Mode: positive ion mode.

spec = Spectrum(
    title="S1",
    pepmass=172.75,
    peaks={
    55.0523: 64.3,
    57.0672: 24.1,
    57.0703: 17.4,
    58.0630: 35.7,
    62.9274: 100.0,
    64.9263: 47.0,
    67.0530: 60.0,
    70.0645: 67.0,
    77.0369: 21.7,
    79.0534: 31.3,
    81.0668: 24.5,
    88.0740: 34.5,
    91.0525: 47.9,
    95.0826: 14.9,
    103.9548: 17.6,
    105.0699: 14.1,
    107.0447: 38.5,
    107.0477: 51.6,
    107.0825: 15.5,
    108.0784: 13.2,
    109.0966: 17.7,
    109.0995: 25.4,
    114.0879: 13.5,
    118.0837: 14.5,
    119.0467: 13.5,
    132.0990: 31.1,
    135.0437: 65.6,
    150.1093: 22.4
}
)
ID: No formula scored well. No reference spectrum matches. RT 1725 s.

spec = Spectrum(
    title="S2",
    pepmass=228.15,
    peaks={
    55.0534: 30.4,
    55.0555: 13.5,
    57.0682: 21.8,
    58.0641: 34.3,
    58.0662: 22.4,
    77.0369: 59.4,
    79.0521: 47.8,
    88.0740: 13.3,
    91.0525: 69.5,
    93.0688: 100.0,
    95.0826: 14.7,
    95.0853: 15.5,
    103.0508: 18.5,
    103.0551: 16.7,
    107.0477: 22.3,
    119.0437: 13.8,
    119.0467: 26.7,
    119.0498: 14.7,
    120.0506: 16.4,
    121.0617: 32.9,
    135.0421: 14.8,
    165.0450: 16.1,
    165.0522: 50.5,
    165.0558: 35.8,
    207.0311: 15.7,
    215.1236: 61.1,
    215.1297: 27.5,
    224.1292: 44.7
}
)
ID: By mass alone: 95.0853 C7H11+. No formula scored well. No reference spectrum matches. RT 1725 s.

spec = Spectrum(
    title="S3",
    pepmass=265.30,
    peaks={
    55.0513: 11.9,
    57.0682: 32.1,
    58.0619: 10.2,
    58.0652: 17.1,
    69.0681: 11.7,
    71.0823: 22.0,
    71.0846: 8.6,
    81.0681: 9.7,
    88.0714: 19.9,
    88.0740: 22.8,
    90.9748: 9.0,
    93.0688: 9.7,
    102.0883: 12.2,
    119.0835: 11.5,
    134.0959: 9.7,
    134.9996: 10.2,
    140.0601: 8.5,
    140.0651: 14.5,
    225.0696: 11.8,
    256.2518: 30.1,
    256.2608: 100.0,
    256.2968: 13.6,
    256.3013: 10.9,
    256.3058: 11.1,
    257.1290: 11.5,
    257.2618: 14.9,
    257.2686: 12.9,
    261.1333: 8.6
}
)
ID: By mass alone: 58.0652 C3H8N+. No formula scored well. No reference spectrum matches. RT 1725 s.

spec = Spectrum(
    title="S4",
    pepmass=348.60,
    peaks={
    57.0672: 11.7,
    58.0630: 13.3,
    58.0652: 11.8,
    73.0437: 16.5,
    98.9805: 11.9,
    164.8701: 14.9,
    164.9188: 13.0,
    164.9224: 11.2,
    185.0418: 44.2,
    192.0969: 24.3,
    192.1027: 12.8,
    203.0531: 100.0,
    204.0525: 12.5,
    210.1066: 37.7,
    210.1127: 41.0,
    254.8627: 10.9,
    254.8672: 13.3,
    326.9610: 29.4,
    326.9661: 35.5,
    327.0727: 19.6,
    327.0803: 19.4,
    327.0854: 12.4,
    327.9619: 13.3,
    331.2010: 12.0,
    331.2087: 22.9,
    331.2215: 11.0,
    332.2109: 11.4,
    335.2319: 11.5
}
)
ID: By mass alone: 58.0652 C3H8N+. No formula scored well. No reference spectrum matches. RT 1725 s.

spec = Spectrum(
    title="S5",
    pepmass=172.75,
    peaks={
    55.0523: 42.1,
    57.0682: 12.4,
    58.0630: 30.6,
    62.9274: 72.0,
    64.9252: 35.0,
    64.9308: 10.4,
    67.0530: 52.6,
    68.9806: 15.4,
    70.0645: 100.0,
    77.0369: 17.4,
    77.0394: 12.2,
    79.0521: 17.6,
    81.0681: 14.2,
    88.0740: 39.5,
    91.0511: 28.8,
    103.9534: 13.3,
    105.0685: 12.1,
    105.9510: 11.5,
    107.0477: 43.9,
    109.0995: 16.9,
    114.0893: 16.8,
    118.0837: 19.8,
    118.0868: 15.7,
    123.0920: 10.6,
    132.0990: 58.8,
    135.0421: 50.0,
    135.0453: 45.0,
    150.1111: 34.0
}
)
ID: No formula scored well. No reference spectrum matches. RT 1726 s.

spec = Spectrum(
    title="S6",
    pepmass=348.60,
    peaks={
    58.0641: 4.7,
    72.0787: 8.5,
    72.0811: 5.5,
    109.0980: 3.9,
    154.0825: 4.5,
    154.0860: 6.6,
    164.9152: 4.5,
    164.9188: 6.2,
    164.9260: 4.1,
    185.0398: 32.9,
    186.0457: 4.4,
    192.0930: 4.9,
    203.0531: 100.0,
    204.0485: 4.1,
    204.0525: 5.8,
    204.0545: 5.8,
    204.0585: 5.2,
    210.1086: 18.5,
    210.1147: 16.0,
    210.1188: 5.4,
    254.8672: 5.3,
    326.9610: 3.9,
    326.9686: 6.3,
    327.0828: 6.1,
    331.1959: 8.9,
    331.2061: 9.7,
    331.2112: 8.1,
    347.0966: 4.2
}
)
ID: By mass alone: 72.0811 C4H10N+. No formula scored well. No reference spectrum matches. RT 1726 s.

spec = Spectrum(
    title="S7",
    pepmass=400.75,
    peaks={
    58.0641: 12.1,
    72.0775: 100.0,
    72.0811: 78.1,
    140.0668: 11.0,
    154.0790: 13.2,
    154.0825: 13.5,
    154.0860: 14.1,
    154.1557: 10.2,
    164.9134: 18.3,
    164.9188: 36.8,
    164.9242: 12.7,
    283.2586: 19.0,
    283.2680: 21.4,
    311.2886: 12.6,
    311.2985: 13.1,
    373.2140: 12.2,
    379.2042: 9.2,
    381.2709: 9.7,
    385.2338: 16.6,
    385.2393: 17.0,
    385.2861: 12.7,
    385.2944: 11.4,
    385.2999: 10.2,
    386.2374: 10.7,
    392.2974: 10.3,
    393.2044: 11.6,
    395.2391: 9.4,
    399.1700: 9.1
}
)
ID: By mass alone: 154.0860 C8H12NO2+, 72.0811 C4H10N+. No formula scored well. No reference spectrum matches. RT 1726 s.

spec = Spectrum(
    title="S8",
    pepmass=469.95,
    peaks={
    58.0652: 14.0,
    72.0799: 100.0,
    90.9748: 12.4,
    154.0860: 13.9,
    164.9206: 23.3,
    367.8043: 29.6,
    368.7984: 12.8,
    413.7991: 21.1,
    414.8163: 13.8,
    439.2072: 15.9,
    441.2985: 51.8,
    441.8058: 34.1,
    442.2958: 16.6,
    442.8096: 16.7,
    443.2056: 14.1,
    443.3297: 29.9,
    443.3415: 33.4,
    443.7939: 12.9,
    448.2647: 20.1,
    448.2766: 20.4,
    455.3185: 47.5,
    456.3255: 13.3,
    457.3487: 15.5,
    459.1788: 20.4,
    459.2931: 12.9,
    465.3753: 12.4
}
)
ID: By mass alone: 154.0860 C8H12NO2+, 58.0652 C3H8N+. No formula scored well. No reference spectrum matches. RT 1726 s.

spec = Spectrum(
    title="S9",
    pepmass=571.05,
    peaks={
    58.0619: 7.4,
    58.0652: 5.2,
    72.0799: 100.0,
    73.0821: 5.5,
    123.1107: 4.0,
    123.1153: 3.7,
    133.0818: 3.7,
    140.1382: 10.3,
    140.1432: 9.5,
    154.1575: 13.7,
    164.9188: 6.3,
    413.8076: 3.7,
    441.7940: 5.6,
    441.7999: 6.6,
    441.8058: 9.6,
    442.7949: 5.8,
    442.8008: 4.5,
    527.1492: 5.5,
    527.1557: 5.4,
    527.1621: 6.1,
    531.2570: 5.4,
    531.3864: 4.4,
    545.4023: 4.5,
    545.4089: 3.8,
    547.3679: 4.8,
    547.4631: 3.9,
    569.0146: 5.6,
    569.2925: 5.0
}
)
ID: By mass alone: 140.1432 C9H18N+, 58.0652 C3H8N+. No formula scored well. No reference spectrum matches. RT 1726 s.

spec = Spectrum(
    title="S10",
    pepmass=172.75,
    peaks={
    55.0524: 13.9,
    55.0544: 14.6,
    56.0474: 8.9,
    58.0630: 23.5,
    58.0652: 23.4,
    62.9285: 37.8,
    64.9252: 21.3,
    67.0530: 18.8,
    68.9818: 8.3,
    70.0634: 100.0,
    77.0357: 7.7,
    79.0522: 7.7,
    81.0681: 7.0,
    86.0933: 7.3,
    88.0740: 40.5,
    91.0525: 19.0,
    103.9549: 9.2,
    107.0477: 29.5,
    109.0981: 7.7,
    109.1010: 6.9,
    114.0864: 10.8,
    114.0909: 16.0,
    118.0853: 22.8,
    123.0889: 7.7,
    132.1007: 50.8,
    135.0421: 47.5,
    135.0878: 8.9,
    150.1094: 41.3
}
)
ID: No formula scored well. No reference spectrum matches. RT 1726 s.

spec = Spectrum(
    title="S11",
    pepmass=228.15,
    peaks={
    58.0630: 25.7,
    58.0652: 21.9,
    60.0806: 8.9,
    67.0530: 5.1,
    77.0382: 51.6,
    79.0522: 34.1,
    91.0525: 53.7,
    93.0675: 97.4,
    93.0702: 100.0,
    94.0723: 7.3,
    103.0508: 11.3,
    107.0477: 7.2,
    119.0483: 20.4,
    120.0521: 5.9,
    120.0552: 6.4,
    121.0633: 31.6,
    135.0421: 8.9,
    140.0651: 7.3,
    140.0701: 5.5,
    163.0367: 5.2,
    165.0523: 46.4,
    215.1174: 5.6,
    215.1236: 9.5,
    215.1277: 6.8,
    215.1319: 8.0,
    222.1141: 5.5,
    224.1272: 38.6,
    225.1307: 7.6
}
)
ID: By mass alone: 93.0702 C7H9+, 77.0382 C6H5+, 60.0806 C3H10N+, 58.0652 C3H8N+. No formula scored well. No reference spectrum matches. RT 1726 s.

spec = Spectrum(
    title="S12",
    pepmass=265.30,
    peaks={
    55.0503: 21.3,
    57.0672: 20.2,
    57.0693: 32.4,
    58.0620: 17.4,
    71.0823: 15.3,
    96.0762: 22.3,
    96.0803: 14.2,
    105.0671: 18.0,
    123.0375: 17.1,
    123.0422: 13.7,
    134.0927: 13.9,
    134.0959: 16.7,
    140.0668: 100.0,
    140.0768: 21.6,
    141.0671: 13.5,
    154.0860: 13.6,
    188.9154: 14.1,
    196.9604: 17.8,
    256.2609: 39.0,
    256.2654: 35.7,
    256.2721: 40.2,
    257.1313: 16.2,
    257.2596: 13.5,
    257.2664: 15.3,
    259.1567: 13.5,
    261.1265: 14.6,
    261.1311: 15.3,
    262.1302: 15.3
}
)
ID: No formula scored well. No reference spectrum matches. RT 1727 s.

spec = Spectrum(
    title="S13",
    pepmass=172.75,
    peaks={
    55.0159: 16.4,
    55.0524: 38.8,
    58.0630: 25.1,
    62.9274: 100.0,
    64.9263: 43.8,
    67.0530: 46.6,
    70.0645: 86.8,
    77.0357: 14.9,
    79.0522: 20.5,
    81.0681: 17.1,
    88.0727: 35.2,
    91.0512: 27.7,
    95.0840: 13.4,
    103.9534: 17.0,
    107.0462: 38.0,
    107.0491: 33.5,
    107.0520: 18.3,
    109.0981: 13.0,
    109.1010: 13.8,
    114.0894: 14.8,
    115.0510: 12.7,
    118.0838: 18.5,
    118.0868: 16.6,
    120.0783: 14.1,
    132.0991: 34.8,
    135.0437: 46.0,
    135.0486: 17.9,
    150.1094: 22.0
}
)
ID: No formula scored well. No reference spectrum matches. RT 1727 s.

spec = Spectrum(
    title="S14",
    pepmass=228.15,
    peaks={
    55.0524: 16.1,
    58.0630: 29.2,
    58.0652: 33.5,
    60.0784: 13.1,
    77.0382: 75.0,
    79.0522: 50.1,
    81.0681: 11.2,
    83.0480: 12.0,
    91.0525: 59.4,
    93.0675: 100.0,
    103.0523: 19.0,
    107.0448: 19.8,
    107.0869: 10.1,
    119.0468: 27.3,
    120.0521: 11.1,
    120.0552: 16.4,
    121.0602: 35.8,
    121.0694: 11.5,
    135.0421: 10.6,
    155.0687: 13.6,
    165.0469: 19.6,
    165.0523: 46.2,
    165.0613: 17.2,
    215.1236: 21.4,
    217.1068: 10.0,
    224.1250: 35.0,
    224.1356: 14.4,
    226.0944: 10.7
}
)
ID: By mass alone: 77.0382 C6H5+, 58.0652 C3H8N+. No formula scored well. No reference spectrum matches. RT 1727 s.

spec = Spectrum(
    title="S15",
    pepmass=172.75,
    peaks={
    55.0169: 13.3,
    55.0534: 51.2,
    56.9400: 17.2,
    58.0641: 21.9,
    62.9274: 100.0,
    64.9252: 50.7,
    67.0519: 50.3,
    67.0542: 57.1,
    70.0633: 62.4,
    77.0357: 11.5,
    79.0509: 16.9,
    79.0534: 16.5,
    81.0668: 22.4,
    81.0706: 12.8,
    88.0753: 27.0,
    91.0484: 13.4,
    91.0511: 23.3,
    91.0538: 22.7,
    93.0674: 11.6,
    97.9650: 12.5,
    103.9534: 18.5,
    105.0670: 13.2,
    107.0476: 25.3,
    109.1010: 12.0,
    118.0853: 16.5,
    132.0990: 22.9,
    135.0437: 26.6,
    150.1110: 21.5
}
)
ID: No formula scored well. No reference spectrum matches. RT 1728 s.

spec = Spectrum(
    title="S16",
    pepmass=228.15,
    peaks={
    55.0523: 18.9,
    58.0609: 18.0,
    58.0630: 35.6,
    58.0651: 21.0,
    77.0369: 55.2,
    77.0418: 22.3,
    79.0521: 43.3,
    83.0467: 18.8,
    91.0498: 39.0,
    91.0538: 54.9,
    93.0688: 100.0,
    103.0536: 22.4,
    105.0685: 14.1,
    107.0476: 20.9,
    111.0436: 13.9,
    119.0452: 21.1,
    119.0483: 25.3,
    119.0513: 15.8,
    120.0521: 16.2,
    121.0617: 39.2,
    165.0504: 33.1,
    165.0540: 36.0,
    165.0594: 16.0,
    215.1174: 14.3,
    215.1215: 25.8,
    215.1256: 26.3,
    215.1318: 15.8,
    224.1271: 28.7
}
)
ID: By mass alone: 58.0651 C3H8N+. No formula scored well. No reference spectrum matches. RT 1729 s.

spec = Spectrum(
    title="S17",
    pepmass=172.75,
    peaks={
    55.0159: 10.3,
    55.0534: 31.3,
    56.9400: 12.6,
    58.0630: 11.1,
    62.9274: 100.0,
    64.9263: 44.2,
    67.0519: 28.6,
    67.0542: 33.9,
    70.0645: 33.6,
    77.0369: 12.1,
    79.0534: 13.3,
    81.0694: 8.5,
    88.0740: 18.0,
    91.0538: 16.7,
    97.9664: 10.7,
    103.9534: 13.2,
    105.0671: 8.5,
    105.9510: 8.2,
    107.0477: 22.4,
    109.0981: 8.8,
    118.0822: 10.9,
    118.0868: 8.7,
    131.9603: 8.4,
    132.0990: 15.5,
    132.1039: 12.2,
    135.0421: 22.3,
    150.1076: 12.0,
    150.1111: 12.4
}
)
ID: No formula scored well. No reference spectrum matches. RT 1729 s.

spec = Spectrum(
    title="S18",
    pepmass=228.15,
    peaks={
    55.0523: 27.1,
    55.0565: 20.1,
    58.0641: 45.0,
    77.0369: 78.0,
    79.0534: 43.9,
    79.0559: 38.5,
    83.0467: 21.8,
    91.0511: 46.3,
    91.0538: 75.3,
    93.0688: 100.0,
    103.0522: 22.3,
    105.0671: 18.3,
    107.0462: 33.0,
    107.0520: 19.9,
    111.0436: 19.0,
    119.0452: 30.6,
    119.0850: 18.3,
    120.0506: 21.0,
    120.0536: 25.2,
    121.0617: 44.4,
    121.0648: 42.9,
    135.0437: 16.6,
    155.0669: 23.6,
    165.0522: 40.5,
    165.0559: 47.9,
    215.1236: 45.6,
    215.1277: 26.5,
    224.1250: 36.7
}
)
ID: By mass alone: 91.0538 C7H7+. No formula scored well. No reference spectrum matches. RT 1729 s.

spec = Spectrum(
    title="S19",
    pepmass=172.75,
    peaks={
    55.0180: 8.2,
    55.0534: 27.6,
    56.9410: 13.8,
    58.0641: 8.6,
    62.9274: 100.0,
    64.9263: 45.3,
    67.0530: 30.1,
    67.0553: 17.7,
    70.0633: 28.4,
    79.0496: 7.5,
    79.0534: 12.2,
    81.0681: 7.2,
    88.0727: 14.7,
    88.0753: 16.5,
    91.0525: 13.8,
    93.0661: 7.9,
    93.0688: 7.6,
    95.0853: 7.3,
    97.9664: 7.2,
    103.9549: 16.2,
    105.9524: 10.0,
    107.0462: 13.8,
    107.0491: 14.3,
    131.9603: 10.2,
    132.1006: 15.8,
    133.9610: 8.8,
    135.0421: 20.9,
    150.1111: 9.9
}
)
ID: No formula scored well. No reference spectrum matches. RT 1730 s.

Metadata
Organism listed for the study: Water
Material: river water passive sampler extract
Method: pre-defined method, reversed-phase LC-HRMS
